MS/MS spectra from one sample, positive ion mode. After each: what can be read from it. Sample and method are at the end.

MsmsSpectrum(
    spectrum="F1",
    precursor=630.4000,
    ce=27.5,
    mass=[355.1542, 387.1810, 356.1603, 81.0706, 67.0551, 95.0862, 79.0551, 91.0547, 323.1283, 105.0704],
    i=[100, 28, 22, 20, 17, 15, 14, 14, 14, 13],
    ion=["C21H23O5+", "C22H27O6+", "", "C6H9+", "C5H7+", "C7H11+", "C6H7+", "C7H7+", "C20H19O4+", "C8H9+"]
)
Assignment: Tentative composition C36H56NO8+. Confidence 0.62.

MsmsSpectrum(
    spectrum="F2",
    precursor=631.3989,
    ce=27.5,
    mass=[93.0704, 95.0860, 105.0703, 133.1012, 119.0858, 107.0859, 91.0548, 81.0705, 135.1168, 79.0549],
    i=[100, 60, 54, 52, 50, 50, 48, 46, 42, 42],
    ion=["C7H9+", "C7H11+", "C8H9+", "C10H13+", "C9H11+", "C8H11+", "C7H7+", "C6H9+", "C10H15+", "C6H7+"]
)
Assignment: Tentative composition C40H55O6+. Confidence 0.66.

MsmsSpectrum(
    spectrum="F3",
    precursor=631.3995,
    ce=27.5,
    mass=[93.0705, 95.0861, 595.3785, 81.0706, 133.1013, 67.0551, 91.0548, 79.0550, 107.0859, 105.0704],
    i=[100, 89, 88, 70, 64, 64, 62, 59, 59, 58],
    ion=["C7H9+", "C7H11+", "C40H51O4+ (2 H2O lost)", "C6H9+", "C10H13+", "C5H7+", "C7H7+", "C6H7+", "C8H11+", "C8H9+"]
)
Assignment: Tentative composition C40H55O6+. Confidence 0.82.

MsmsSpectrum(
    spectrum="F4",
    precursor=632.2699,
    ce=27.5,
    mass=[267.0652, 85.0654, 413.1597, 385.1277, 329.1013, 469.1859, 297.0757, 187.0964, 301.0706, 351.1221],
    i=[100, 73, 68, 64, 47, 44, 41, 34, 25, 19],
    ion=["C16H11O4+", "C5H9O+", "C23H25O7+", "C21H21O7+", "", "C26H29O8+ (C6H13NO4 lost)", "C17H13O5+", "C9H15O4+", "C16H13O6+", ""]
)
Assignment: Likely formula C32H38O12 ([M+NH4]+, ion C32H42NO12+). Confidence 0.77.

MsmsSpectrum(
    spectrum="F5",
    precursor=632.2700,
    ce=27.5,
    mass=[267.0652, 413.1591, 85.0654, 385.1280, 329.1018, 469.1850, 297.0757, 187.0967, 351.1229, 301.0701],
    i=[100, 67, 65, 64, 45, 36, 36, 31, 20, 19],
    ion=["C16H11O4+", "C23H25O7+", "C5H9O+", "C21H21O7+", "C18H17O6+", "", "C17H13O5+", "C9H15O4+", "C21H19O5+", ""]
)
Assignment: Likely formula C32H38O12 ([M+NH4]+, ion C32H42NO12+). Confidence 0.77.

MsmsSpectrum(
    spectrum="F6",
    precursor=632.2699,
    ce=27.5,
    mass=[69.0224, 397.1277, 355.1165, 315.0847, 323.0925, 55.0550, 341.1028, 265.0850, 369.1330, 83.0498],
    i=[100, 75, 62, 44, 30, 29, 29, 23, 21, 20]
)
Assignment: Tentative composition C32H42NO12+.

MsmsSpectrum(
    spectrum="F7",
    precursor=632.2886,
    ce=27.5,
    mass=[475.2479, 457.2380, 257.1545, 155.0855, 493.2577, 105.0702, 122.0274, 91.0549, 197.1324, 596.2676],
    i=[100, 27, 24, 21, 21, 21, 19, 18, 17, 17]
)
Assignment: Mass differences fit 2 H2O to 596.2676. Small ions: 155.0855 C12H11+, 105.0702 C8H9+, 91.0549 C7H7+. No confident formula. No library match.

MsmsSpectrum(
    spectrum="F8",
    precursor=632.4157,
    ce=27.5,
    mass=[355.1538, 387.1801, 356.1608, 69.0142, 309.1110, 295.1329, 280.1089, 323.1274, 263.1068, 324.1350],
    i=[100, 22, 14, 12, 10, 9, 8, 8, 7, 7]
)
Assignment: Likely formula C36H54O8 ([M+NH4]+, ion C36H58NO8+). Much of the strong signal is not assigned to this ion.

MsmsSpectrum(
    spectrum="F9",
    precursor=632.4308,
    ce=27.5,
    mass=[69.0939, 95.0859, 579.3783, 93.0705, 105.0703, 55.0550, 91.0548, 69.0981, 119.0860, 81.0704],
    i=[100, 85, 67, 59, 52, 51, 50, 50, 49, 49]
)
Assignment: Small ions: 119.0860 C9H11+, 105.0703 C8H9+, 95.0859 C7H11+, 93.0705 C7H9+, 91.0548 C7H7+, 81.0704 C6H9+. No confident formula. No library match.

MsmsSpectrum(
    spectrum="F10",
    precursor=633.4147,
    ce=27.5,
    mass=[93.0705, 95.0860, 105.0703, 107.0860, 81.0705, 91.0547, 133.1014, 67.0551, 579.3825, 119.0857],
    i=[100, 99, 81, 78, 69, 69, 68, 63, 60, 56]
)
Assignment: Mass differences fit 3 H2O to 579.3825. Tentative formulas, best first: C40H57O6+ (score 0.88, explains 85%). Top candidate: [M+H]+ of C40H56O6. Under C40H57O6+: peaks explained: 579.3825 C40H51O3+, 133.1014 C10H13+, 119.0857 C9H11+, 107.0860 C8H11+, 105.0703 C8H9+, 95.0860 C7H11+, 93.0705 C7H9+, 91.0547 C7H7+, 81.0705 C6H9+, 67.0551 C5H7+. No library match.

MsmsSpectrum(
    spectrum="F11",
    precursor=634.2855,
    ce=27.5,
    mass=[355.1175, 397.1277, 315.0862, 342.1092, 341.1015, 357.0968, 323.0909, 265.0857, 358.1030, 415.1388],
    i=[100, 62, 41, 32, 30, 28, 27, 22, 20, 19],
    ion=["C20H19O6+", "C22H21O7+", "C17H15O6+", "", "C19H17O6+", "C19H17O7+", "", "C17H13O3+", "", "C22H23O8+"]
)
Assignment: Tentative composition C32H44NO12+. Confidence 0.63.

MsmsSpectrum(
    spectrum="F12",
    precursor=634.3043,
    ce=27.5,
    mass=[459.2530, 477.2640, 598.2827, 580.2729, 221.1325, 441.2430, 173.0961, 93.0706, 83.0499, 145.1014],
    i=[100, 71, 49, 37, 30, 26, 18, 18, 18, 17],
    ion=["C30H35O4+ (C3H13NO5S lost)", "C30H37O5+ (C3H11NO4S lost)", "C33H44NO7S+ (2 H2O lost)", "C33H42NO6S+ (3 H2O lost)", "C17H17+", "C30H33O3+ (C3H15NO6S lost)", "C12H13O+", "C7H9+", "C5H7O+", "C11H13+"]
)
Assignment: Tentative composition C33H48NO9S+. Confidence 0.79.

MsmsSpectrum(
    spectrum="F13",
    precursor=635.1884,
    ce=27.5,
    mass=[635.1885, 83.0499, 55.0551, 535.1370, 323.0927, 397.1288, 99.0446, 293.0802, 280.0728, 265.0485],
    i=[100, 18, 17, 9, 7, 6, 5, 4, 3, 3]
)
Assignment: Small ions: 99.0446 C5H7O2+. No confident formula. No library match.

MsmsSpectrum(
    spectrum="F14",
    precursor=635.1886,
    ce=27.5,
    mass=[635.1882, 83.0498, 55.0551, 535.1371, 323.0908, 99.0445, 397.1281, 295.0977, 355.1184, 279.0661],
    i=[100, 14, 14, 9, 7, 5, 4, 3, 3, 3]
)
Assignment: Small ions: 99.0445 C5H7O2+. No confident formula. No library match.

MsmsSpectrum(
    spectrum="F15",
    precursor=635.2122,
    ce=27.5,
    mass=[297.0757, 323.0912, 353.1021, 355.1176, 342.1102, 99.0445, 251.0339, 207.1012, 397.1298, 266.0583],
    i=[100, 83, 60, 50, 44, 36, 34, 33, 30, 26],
    ion=["C17H13O5+", "C19H15O5+", "C20H17O6+", "C20H19O6+", "C19H18O6+•", "C5H7O2+", "", "C12H15O3+", "C22H21O7+", "C16H10O4+•"]
)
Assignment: Tentative composition C34H35O12+. Confidence 0.71.

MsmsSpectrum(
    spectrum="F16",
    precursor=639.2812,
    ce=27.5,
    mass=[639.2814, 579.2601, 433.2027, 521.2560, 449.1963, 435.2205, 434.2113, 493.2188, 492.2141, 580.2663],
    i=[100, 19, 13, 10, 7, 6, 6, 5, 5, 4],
    ion=["C36H39N4O7+ (precursor)", "C34H35N4O5+ (C2H4O2 lost)", "", "", "C27H29O6+ (C9H10N4O lost)", "C30H29NO2+•", "C30H28NO2+", "", "C27H30N3O6+ (C9H9NO lost)", ""]
)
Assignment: Tentative composition C36H39N4O7+. Confidence 0.63.
Structure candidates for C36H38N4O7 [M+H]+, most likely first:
  CCC1=C(C)C2=NC1=CC1=NC3=C(C4=NC(=CC5=NC(=C2)C(C)=C5C)C(C)C4CCC(=O)OC)C(OC)(C(=O)OC)OC(=O)C3=C1C (in silico), p=0.06
  C=CC1=C(C)C2=CC3=NC(=C(C)C3=CO)C=C3NC(=C(CC(=O)OC)C4=NC(=CC1=N2)C(C)=C4C(=O)OC)C(CCC(=O)OC)C3C, p=0.04
  something else, p=0.90

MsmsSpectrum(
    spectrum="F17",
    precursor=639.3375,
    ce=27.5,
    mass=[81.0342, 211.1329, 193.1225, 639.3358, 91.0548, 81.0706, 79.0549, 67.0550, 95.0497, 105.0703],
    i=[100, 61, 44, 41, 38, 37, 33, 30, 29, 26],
    ion=["C5H5O+", "C12H19O3+", "C12H17O2+", "C33H51O12+ (precursor)", "C7H7+", "C6H9+", "C6H7+", "C5H7+", "C6H7O+", "C8H9+"]
)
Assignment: Tentative composition C33H51O12+. Confidence 0.81.

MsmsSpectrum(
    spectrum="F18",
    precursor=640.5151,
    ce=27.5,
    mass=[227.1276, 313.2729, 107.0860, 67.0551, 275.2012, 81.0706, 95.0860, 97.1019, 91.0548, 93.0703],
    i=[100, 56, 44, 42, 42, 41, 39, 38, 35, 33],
    ion=["C12H19O4+", "", "C8H11+", "C5H7+", "C18H27O2+", "C6H9+", "C7H11+", "C7H13+", "C7H7+", "C7H9+"]
)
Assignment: Tentative composition C37H70NO7+.

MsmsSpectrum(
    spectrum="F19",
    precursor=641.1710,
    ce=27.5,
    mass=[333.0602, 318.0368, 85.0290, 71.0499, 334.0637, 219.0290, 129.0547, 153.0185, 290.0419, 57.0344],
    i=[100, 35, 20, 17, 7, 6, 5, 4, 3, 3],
    ion=["C16H13O8+", "C15H10O8+•", "C4H5O2+", "C4H7O+", "", "C11H7O5+", "C6H9O3+", "C7H5O4+", "", ""]
)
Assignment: [M+H]+ of C28H32O17; probably laricitrin 3-O-rutinoside, COc1cc(-c2oc3cc(O)cc(O)c3c(=O)c2OC2OC(COC3OC(C)C(O)C(O)C3O)C(O)C(O)C2O)cc(O)c1O or a near isomer. Likely class: Flavonoids. Confidence 0.81.

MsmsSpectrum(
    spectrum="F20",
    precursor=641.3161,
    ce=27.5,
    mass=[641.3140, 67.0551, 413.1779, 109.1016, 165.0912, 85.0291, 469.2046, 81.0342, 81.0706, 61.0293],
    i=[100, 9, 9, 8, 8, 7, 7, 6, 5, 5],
    ion=["C30H50NaO13+ (precursor)", "C5H7+", "C18H30NaO9+", "C8H13+", "C10H13O2+", "C4H5O2+", "C21H34NaO10+ (C9H16O3 lost)", "C5H5O+", "C6H9+", "C2H5O2+"]
)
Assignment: Tentative composition C30H50NaO13+. Confidence 0.59.

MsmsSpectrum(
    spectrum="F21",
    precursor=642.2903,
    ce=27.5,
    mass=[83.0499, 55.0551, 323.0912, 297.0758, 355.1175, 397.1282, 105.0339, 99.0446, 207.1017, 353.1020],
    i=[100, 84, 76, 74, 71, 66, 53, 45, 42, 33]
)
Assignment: Small ions: 99.0446 C5H7O2+. No confident formula. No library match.

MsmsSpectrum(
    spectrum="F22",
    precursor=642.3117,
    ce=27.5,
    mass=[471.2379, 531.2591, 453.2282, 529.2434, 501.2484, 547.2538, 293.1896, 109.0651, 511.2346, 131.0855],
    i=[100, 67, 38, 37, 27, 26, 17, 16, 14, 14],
    ion=["", "C29H39O9+ (C2H9NO4 lost)", "", "C29H37O9+ (C2H11NO4 lost)", "C28H37O8+ (C3H11NO5 lost)", "C29H39O10+ (C2H9NO3 lost)", "C21H25O+", "C7H9O+", "C29H35O8+ (C2H13NO5 lost)", "C10H11+"]
)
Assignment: Likely formula C31H44O13 ([M+NH4]+, ion C31H48NO13+). Confidence 0.98.

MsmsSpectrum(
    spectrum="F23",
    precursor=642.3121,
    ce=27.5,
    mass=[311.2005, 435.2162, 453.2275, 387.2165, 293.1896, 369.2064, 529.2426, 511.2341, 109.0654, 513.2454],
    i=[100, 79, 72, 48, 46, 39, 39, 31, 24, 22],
    ion=["C21H27O2+", "", "", "C23H31O5+", "C21H25O+", "C23H29O4+", "C29H37O9+ (C2H11NO4 lost)", "C29H35O8+ (C2H13NO5 lost)", "C7H9O+", ""]
)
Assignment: Tentative composition C31H48NO13+. Confidence 0.88.

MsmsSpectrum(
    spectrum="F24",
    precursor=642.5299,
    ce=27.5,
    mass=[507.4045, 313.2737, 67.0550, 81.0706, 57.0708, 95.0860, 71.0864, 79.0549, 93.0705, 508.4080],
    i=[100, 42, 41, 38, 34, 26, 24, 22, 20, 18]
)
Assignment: Small ions: 95.0860 C7H11+, 93.0705 C7H9+. No confident formula. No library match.

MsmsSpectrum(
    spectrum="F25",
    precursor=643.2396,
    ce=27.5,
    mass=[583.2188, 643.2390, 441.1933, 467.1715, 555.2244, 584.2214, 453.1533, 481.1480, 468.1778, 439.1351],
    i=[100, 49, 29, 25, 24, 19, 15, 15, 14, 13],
    ion=["C32H31N4O7+ (C2H4O2 lost)", "C34H35N4O9+ (precursor)", "C26H25N4O3+", "", "C31H31N4O6+ (C3H4O3 lost)", "", "C23H23N3O7+•", "C24H23N3O8+•", "C24H26N3O7+ (C10H9NO2 lost)", ""]
)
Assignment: Tentative composition C34H35N4O9+. Confidence 0.81.

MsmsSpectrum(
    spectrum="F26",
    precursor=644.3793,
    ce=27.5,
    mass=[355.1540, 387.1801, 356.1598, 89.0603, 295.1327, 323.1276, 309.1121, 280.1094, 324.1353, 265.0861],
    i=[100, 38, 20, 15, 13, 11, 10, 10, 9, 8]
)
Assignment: Small ions: 89.0603 C4H9O2+. No confident formula. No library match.

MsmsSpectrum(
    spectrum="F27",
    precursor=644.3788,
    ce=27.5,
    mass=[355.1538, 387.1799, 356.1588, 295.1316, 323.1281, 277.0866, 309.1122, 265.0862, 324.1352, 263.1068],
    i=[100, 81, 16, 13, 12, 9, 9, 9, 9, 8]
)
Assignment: No confident formula. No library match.

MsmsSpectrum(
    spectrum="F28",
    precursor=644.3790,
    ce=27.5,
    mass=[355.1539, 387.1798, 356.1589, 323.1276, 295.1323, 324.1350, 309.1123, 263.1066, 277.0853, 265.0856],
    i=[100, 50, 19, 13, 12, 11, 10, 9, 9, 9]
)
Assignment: No confident formula. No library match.

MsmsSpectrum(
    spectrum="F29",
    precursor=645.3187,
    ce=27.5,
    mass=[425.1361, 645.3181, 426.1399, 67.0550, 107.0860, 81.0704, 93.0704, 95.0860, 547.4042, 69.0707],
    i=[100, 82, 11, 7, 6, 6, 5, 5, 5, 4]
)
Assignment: Small ions: 107.0860 C8H11+, 93.0704 C7H9+, 81.0704 C6H9+. No confident formula. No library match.

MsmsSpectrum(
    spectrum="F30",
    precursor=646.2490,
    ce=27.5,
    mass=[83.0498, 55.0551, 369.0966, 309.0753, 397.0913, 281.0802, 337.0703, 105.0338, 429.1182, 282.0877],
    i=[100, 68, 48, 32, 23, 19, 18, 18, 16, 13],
    ion=["C5H7O+", "C4H7+", "C20H17O7+", "C18H13O5+", "C21H17O8+", "", "C19H13O6+", "C7H5O+", "C22H21O9+", ""]
)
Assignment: [M+NH4]+ of C32H36O13; a weak lead is CC=C(C)C(=O)OC1c2cc3c(c4c2C2(CO4)C(=CC(=O)OC)C(OC(=O)C(C)=CC)C(C)(OC2(O)C(=O)OC)C1C)OCO3 or something close to it. Confidence 0.50.
Structure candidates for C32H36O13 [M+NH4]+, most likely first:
  CC=C(C)C(=O)OC1c2cc3c(c4c2C2(CO4)C(=CC(=O)OC)C(OC(=O)C(C)=CC)C(C)(OC2(O)C(=O)OC)C1C)OCO3, p=0.26
  something else, p=0.74

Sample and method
Study organism: Schisandra chinensis
Mass spectrometer: Q Exactive
Title: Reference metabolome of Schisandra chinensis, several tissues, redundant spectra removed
